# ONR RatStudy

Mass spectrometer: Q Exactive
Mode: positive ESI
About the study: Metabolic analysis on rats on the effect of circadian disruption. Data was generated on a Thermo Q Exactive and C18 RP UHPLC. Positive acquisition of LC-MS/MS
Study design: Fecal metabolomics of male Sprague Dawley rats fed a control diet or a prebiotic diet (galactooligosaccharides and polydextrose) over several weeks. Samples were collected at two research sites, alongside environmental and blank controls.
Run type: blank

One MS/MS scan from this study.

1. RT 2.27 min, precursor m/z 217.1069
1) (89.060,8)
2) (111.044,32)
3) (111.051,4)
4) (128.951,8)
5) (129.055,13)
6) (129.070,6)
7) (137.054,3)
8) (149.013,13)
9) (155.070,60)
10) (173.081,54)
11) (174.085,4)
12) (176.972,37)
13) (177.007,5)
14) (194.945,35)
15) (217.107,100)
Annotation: [M+H]+ of C10H16O5; best candidate, uncertain: Lactone G (AA-DEG), O=C1CCCCC(=O)OCCOCCO1. A better scan would help confirm this.
Candidates for C10H16O5 [M+H]+, with the chance of each: Lactone G (AA-DEG), O=C1CCCCC(=O)OCCOCCO1, p=57%; other, p=43%
Peak assignments: 89.060 C4H9O2+; 111.044 C6H7O2+; 129.055 C6H9O3+ (C4H8O2 lost); 155.070 C8H11O3+ (C2H6O2 lost); 173.081 C8H13O4+ (C2H4O lost); 217.107 C10H17O5+ precursor
